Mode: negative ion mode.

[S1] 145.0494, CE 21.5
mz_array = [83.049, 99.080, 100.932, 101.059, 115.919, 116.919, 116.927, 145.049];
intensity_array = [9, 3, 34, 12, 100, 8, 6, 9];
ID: Likely inorganic or metal-containing ion. (p = 0.80) The spectrum may be mixed. Elutes at 1751 s.

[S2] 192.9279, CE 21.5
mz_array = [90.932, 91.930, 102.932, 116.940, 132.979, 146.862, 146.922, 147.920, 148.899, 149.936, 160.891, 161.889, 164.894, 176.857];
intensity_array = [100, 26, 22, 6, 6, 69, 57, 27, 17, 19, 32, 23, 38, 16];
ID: Likely inorganic or metal-containing ion. (p = 0.80). Elutes at 1751 s.

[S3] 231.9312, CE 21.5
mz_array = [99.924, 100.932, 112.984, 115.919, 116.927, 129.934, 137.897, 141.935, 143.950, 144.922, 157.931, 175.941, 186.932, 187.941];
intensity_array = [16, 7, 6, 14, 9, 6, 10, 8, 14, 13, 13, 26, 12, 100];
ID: Likely inorganic or metal-containing ion. (p = 0.80). Elutes at 1751 s.

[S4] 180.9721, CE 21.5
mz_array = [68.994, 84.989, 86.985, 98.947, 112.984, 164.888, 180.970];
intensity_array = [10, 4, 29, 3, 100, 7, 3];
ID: Likely inorganic or metal-containing ion. (p = 0.80). Elutes at 1751 s.

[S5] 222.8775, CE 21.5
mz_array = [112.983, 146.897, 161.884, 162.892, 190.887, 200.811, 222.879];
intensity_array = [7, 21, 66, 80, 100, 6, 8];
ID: Likely inorganic or metal-containing ion. (p = 0.80). Elutes at 1751 s.

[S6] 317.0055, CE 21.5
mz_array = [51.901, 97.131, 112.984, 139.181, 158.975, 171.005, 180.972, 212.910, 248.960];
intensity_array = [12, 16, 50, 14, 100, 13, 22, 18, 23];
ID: Likely inorganic or metal-containing ion. (p = 0.80). Elutes at 1751 s.

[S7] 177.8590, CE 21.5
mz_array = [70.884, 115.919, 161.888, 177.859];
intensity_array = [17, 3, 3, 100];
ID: Likely inorganic or metal-containing ion. A better scan would help confirm this. (p = 0.78). Elutes at 1751 s.

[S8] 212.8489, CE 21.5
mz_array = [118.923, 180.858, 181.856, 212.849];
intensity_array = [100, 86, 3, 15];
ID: Likely inorganic or metal-containing ion. (p = 0.80) The spectrum may be mixed. Elutes at 1752 s.

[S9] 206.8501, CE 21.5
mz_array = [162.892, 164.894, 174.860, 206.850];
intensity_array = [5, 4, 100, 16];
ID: Likely inorganic or metal-containing ion. (p = 0.80). Elutes at 1752 s.

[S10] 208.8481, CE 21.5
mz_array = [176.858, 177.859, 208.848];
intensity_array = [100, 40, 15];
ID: Likely inorganic or metal-containing ion. (p = 0.80). Elutes at 1752 s.

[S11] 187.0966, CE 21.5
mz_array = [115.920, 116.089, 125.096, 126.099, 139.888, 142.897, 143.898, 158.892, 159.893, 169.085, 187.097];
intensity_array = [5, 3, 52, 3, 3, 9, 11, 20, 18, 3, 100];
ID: Likely inorganic or metal-containing ion. A better scan would help confirm this. (p = 0.78). Elutes at 1752 s.

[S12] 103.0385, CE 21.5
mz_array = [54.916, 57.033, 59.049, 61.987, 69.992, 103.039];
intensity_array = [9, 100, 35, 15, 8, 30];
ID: Precursor loses CO2 to 59.049, CH2O2 to 57.033. No formula scored well. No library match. Elutes at 1752 s.

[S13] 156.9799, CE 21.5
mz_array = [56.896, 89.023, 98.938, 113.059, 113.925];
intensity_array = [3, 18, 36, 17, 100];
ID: Likely inorganic or metal-containing ion. (p = 0.80). Elutes at 1752 s.

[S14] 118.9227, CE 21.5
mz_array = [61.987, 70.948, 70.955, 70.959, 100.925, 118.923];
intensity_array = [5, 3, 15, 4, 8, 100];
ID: Likely inorganic or metal-containing ion. (p = 0.80) The spectrum may be mixed. Elutes at 1753 s.

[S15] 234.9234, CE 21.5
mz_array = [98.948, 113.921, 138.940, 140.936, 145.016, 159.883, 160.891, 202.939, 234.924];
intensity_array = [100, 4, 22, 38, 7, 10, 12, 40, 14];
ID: Likely inorganic or metal-containing ion. (p = 0.80). Elutes at 1753 s.

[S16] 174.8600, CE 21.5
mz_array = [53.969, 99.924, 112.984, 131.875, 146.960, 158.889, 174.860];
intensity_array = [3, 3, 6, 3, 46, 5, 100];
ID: Likely inorganic or metal-containing ion. (p = 0.80) The spectrum may be mixed. Elutes at 1753 s.

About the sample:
Source: Solanum lycopersicum
MS platform: Thermo Q Exactive Plus Orbitrap
Sample: extract: isopropanol/chloroform/methanol lipid extraction; treatment: hypoxia (48 h waterlogging); material: roots; strain: Moneymaker; method: C30 reversed phase, negative mode; chromatography: Reversed phase; Thermo Accucore C30 (150 x 2.1mm,2.6um)
Dataset: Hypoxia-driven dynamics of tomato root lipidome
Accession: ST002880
